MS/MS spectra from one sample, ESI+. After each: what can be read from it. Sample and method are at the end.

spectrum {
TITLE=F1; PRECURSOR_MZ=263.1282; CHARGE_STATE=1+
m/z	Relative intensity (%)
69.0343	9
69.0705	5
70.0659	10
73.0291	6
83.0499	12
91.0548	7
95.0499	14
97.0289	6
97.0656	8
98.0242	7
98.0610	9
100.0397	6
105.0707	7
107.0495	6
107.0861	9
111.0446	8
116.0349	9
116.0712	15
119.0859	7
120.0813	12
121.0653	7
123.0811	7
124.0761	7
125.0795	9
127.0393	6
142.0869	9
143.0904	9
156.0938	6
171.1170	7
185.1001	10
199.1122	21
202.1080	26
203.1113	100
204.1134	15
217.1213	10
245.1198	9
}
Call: Losses from the precursor: CH2O2 + H2O to 199.1122. Low-mass fragments fit 142.0869 C7H12NO2+, 127.0393 C6H7O3+, 124.0761 C7H10NO+, 123.0811 C8H11O+, 121.0653 C8H9O+, 120.0813 C8H10N+, 119.0859 C9H11+, 116.0712 C5H10NO2+, 111.0446 C6H7O2+, 107.0861 C8H11+, 107.0495 C7H7O+, 105.0707 C8H9+, 100.0397 C4H6NO2+, 98.0610 C5H8NO+, 98.0242 C4H4NO2+, 97.0656 C6H9O+, 97.0289 C5H5O2+, 95.0499 C6H7O+, 91.0548 C7H7+, 83.0499 C5H7O+, 73.0291 C3H5O2+, 70.0659 C4H8N+, 69.0705 C5H9+, 69.0343 C4H5O+. No confident formula. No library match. Eluted at 7.2 min.

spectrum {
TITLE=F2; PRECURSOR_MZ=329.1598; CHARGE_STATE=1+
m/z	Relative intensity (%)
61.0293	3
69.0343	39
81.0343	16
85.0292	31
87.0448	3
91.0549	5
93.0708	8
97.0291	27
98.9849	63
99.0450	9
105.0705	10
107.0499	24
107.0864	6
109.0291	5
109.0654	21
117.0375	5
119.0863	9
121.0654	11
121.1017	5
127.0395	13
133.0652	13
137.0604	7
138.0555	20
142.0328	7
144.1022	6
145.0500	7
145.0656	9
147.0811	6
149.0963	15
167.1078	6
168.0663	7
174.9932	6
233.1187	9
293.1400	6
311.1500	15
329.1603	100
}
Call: Likely formula C16H24O7 ([M+H]+, ion C16H25O7+). Confidence 0.77. Eluted at 7.2 min.
Assigned peaks: 61.0293: C2H5O2+ | 69.0343: C4H5O+ | 81.0343: C5H5O+ | 85.0292: C4H5O2+ | 87.0448: C4H7O2+ | 91.0549: C7H7+ | 93.0708: C7H9+ | 97.0291: C5H5O2+ | 99.0450: C5H7O2+ | 105.0705: C8H9+ | 107.0499: C7H7O+ | 107.0864: C8H11+ | 109.0291: C6H5O2+ | 109.0654: C7H9O+ | 119.0863: C9H11+ | 121.0654: C8H9O+ | 121.1017: C9H13+ | 127.0395: C6H7O3+ | 133.0652: C9H9O+ | 137.0604: C8H9O2+ | 145.0500: C6H9O4+ | 145.0656: C10H9O+ | 147.0811: C10H11O+ | 149.0963: C10H13O+ | 167.1078: C10H15O2+ | 233.1187: C14H17O3+ (C2H8O4 lost) | 293.1400: C16H21O5+ (2 H2O lost) | 311.1500: C16H23O6+ (H2O lost) | 329.1603: C16H25O7+ (precursor)

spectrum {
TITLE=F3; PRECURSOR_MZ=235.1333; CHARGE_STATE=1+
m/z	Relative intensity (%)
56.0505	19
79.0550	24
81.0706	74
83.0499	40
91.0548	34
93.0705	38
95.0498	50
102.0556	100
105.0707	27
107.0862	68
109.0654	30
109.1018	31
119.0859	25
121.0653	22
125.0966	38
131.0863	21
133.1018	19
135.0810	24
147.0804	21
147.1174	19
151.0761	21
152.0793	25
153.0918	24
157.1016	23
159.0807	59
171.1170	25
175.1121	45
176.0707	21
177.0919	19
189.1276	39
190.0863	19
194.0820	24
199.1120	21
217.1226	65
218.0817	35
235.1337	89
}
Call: Composition C14H19O3+; not identified further. Confidence 1.00. Eluted at 7.2 min.
Assigned peaks: 79.0550: C6H7+ | 81.0706: C6H9+ | 83.0499: C5H7O+ | 91.0548: C7H7+ | 93.0705: C7H9+ | 95.0498: C6H7O+ | 105.0707: C8H9+ | 107.0862: C8H11+ | 109.0654: C7H9O+ | 109.1018: C8H13+ | 119.0859: C9H11+ | 121.0653: C8H9O+ | 125.0966: C8H13O+ | 131.0863: C10H11+ | 133.1018: C10H13+ | 135.0810: C9H11O+ | 147.0804: C10H11O+ (C4H8O2 lost) | 147.1174: C11H15+ (C3H4O3 lost) | 151.0761: C9H11O2+ (C5H8O lost) | 153.0918: C9H13O2+ (C5H6O lost) | 157.1016: C12H13+ (C2H6O3 lost) | 159.0807: C11H11O+ (C3H8O2 lost) | 171.1170: C13H15+ (CH2O2 + H2O lost) | 175.1121: C12H15O+ (C2H4O2 lost) | 177.0919: C11H13O2+ (C3H6O lost) | 189.1276: C13H17O+ (CH2O2 lost) | 199.1120: C14H15O+ (2 H2O lost) | 217.1226: C14H17O2+ (H2O lost) | 235.1337: C14H19O3+ (precursor)

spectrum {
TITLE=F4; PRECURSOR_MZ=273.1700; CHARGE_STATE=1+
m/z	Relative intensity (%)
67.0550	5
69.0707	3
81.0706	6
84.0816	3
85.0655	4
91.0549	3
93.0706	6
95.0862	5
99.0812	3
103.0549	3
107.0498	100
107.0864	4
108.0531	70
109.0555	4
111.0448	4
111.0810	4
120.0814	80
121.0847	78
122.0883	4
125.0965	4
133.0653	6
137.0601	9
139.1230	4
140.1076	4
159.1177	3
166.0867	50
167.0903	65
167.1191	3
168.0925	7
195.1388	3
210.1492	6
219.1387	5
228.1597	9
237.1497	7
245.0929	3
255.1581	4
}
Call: Low-mass fragments fit 120.0814 C8H10N+, 93.0706 C7H9+, 81.0706 C6H9+, 67.0550 C5H7+. Possible markers: 120.0814 (phenylalanine immonium). No confident formula. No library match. Eluted at 7.2 min.

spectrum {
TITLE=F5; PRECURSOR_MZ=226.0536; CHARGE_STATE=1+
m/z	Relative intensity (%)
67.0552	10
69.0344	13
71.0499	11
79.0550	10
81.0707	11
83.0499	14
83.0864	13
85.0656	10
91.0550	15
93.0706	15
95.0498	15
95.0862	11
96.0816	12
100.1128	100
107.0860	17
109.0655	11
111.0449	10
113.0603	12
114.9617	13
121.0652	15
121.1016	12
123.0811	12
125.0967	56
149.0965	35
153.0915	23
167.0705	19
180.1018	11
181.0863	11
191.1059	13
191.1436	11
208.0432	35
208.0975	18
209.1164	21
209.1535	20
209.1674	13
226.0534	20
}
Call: Losses from the precursor: H2O to 208.0432. Low-mass fragments fit 123.0811 C8H11O+, 121.0652 C8H9O+, 113.0603 C6H9O2+, 111.0449 C6H7O2+, 109.0655 C7H9O+, 107.0860 C8H11+, 96.0816 C6H10N+, 95.0862 C7H11+, 95.0498 C6H7O+, 93.0706 C7H9+, 91.0550 C7H7+, 85.0656 C5H9O+, 83.0864 C6H11+, 83.0499 C5H7O+, 81.0707 C6H9+, 79.0550 C6H7+, 71.0499 C4H7O+. Possible markers: 91.0550 (benzyl or tropylium). No confident formula. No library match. Eluted at 7.2 min.

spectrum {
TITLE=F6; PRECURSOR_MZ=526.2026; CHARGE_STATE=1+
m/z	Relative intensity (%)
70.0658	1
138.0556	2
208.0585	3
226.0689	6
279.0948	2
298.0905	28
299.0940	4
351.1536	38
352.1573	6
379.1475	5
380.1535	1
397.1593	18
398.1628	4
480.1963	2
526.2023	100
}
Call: Tentative composition C21H33N3NaO11+. Confidence 0.53. Eluted at 7.3 min.
Assigned peaks: 138.0556: C7H8NO2+ | 351.1536: C15H24N2NaO6+ | 397.1593: C16H26N2NaO8+ | 480.1963: C20H31N3NaO9+ (CH2O2 lost) | 526.2023: C21H33N3NaO11+ (precursor)

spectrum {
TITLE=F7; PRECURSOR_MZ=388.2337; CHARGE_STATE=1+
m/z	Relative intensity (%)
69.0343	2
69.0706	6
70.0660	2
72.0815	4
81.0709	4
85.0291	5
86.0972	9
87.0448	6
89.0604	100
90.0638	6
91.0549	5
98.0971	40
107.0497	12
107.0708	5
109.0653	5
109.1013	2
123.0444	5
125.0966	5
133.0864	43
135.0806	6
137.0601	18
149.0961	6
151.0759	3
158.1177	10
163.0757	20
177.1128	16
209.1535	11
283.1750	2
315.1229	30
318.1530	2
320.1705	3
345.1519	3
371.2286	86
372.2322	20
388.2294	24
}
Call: Low-mass fragments fit 133.0864 C6H13O3+, 123.0444 C7H7O2+, 109.0653 C7H9O+, 107.0708 C4H11O3+, 107.0497 C7H7O+, 98.0971 C6H12N+, 89.0604 C4H9O2+, 87.0448 C4H7O2+, 86.0972 C5H12N+, 85.0291 C4H5O2+, 69.0706 C5H9+. Possible markers: 133.0864 (polyethylene glycol unit), 89.0604 (polyethylene glycol unit). No confident formula. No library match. Eluted at 7.3 min.

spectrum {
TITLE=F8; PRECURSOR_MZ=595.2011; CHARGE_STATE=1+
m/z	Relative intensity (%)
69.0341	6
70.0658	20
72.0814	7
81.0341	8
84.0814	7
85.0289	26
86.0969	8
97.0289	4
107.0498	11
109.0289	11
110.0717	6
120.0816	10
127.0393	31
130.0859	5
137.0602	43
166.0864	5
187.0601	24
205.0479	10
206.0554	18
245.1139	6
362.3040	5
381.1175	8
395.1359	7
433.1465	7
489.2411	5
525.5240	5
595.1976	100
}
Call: Low-mass fragments fit 127.0393 C6H7O3+, 120.0816 C8H10N+, 110.0717 C5H8N3+, 109.0289 C6H5O2+, 107.0498 C7H7O+, 97.0289 C5H5O2+, 86.0969 C5H12N+, 85.0289 C4H5O2+, 84.0814 C5H10N+, 81.0341 C5H5O+, 72.0814 C4H10N+, 70.0658 C4H8N+, 69.0341 C4H5O+. Possible markers: 120.0816 (phenylalanine immonium), 86.0969 (leucine or isoleucine immonium), 84.0814 (lysine or pipecolate immonium). No confident formula. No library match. Eluted at 7.3 min.

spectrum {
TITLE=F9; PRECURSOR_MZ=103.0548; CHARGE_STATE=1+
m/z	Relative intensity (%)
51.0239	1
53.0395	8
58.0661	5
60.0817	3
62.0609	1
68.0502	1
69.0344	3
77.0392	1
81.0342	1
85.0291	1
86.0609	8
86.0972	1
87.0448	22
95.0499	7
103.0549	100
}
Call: Composition C8H7+; not identified further. May be an in-source fragment. Eluted at 7.3 min.

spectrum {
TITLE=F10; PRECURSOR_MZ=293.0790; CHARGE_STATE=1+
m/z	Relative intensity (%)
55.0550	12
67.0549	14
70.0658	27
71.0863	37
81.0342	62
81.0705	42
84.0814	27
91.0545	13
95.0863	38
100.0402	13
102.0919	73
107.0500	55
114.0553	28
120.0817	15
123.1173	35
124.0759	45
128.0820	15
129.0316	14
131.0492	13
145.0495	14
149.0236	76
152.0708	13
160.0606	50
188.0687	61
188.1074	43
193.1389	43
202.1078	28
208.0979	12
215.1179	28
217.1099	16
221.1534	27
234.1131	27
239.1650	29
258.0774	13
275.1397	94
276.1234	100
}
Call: Low-mass fragments fit 149.0236 C8H5O3+, 124.0759 C7H10NO+, 123.1173 C9H15+, 120.0817 C8H10N+, 114.0553 C5H8NO2+, 107.0500 C7H7O+, 102.0919 C5H12NO+, 100.0402 C4H6NO2+, 95.0863 C7H11+, 91.0545 C7H7+, 84.0814 C5H10N+, 81.0705 C6H9+, 81.0342 C5H5O+, 71.0863 C5H11+, 70.0658 C4H8N+, 67.0549 C5H7+, 55.0550 C4H7+. Possible markers: 149.0236 (phthalate), 120.0817 (phenylalanine immonium), 84.0814 (lysine or pipecolate immonium). No confident formula. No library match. Eluted at 7.3 min.

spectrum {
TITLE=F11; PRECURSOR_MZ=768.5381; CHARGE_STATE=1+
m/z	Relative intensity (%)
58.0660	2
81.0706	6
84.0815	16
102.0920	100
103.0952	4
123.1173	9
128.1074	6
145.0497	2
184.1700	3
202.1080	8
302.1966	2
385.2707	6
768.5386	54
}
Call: Low-mass fragments fit 128.1074 C7H14NO+, 123.1173 C9H15+, 102.0920 C5H12NO+, 84.0815 C5H10N+, 81.0706 C6H9+. Possible markers: 84.0815 (lysine or pipecolate immonium). No confident formula. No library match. Eluted at 7.3 min.

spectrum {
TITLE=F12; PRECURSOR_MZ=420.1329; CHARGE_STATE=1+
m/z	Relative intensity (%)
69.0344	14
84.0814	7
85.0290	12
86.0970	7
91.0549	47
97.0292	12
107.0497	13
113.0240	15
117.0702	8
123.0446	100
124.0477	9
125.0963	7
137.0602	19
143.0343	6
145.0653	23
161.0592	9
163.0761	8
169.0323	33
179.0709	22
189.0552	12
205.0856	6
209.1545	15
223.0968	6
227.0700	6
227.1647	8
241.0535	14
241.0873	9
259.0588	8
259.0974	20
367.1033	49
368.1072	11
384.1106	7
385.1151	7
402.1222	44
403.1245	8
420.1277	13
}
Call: Low-mass fragments fit 125.0963 C8H13O+, 123.0446 C7H7O2+, 117.0702 C9H9+, 113.0240 C5H5O3+, 107.0497 C7H7O+, 97.0292 C5H5O2+, 91.0549 C7H7+, 86.0970 C5H12N+, 85.0290 C4H5O2+, 84.0814 C5H10N+. Possible markers: 91.0549 (benzyl or tropylium). Ranked ion formulas (unconfirmed): C17H26NO9S+ (score 0.48, explains 74%). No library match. Eluted at 7.3 min.

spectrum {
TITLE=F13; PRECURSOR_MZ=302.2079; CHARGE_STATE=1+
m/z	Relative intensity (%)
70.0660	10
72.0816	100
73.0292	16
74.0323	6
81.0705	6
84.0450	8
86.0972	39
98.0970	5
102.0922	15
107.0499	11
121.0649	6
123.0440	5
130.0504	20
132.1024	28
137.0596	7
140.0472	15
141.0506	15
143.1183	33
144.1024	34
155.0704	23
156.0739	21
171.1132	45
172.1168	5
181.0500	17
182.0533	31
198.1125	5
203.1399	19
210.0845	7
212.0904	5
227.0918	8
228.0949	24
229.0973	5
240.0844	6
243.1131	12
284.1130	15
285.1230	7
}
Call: Tentative composition C14H28N3O4+. Confidence 0.54. Eluted at 7.3 min.
Ranked candidates for C14H27N3O4 [M+H]+: Val-Ala-Leu, CC(C)CC(NC(=O)C(C)NC(=O)C(N)C(C)C)C(=O)O 0.14 | Ala-Val-Leu, CC(C)CC(NC(=O)C(NC(=O)C(C)N)C(C)C)C(=O)O 0.10 | Val-Ala-Ile, CCC(C)C(NC(=O)C(C)NC(=O)C(N)C(C)C)C(=O)O 0.04 | Gly-Ile-Ile, CCC(C)C(NC(=O)C(NC(=O)CN)C(C)CC)C(=O)O 0.03 | not listed 0.69
Assigned peaks: 70.0660: C4H8N+ | 72.0816: C4H10N+ | 73.0292: C3H5O2+ | 81.0705: C6H9+ | 84.0450: C4H6NO+ | 86.0972: C5H12N+ | 98.0970: C6H12N+ | 102.0922: C5H12NO+ | 107.0499: C7H7O+ | 121.0649: C8H9O+ | 123.0440: C7H7O2+ | 130.0504: C5H8NO3+ | 132.1024: C6H14NO2+ | 137.0596: C8H9O2+ | 140.0472: C7H8O3+• | 143.1183: C7H15N2O+ | 144.1024: C7H14NO2+ | 155.0704: C8H11O3+ | 171.1132: C8H15N2O2+ | 203.1399: C9H19N2O3+ (C5H9NO lost)

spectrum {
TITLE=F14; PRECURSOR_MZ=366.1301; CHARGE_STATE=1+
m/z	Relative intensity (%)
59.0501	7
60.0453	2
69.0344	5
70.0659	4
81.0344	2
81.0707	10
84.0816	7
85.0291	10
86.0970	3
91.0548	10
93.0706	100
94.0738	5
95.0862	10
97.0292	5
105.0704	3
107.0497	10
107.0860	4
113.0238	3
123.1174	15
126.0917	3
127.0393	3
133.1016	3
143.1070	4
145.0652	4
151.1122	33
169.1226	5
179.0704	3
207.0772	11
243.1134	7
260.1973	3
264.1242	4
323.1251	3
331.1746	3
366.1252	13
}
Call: Ranked ion formulas (unconfirmed): C16H20N3O7+ (score 0.75, explains 85%). If right, neutral C16H19N3O7, [M+H]+. Under C16H20N3O7+: fragment formulas: 264.1242 C14H18NO4+, 243.1134 C14H15N2O2+, 207.0772 C10H11N2O3+, 169.1226 C10H17O2+, 151.1122 C10H15O+, 123.1174 C9H15+, 107.0860 C8H11+, 107.0497 C7H7O+, 97.0292 C5H5O2+, 95.0862 C7H11+, 93.0706 C7H9+, 91.0548 C7H7+, 85.0291 C4H5O2+, 84.0816 C5H10N+, 81.0707 C6H9+, 70.0659 C4H8N+, 69.0344 C4H5O+, 59.0501 C3H7O+. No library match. Eluted at 7.3 min.

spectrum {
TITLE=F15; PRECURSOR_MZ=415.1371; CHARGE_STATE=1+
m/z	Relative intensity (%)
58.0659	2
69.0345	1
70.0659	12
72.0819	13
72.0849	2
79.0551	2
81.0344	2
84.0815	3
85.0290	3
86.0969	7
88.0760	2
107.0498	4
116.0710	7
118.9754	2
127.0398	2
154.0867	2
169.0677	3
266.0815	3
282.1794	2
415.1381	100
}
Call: Low-mass fragments fit 154.0867 C8H12NO2+, 127.0398 C6H7O3+, 116.0710 C5H10NO2+, 107.0498 C7H7O+, 88.0760 C4H10NO+, 86.0969 C5H12N+, 85.0290 C4H5O2+, 84.0815 C5H10N+, 79.0551 C6H7+, 70.0659 C4H8N+, 58.0659 C3H8N+. Possible markers: 86.0969 (leucine or isoleucine immonium), 84.0815 (lysine or pipecolate immonium), 70.0659 (proline immonium). No confident formula. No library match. Eluted at 7.3 min.

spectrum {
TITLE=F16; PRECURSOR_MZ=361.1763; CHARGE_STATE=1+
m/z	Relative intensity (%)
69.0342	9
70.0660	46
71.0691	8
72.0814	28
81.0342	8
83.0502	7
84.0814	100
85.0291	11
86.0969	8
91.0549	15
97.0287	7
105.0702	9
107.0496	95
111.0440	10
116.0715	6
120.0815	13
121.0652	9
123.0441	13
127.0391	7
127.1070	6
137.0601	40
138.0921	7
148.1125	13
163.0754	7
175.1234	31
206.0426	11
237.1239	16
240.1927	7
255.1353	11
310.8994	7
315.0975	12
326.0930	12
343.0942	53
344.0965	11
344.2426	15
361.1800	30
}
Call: Tentative composition C19H25N2O5+. Another ion of the same compound would help confirm this. Confidence 0.88. Eluted at 7.3 min.
Assigned peaks: 69.0342: C4H5O+ | 70.0660: C4H8N+ | 72.0814: C4H10N+ | 81.0342: C5H5O+ | 83.0502: C5H7O+ | 84.0814: C5H10N+ | 85.0291: C4H5O2+ | 86.0969: C5H12N+ | 91.0549: C7H7+ | 97.0287: C5H5O2+ | 105.0702: C8H9+ | 107.0496: C7H7O+ | 111.0440: C6H7O2+ | 116.0715: C5H10NO2+ | 120.0815: C8H10N+ | 121.0652: C8H9O+ | 123.0441: C7H7O2+ | 127.0391: C6H7O3+ | 137.0601: C8H9O2+ | 138.0921: C8H12NO+ | 148.1125: C10H14N+ | 163.0754: C10H11O2+ | 175.1234: C11H15N2+ | 237.1239: C12H17N2O3+ | 255.1353: C12H19N2O4+ | 361.1800: C19H25N2O5+ (precursor)

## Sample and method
Sample origin: Cyrtopodium glutiniferum
MS platform: Q Exactive Plus
Preparation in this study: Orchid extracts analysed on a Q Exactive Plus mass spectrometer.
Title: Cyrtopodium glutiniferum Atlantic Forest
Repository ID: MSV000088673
